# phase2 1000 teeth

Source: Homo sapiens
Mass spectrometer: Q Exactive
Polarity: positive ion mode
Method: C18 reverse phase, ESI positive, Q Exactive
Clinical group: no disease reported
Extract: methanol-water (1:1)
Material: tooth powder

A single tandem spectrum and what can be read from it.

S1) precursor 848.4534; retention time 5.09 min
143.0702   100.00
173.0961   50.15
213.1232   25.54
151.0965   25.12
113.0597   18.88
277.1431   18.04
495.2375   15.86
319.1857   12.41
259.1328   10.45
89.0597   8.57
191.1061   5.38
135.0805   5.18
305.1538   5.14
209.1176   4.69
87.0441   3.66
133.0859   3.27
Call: By mass alone: 151.0965 C6H15O4+, 143.0702 C7H11O3+, 113.0597 C6H9O2+.
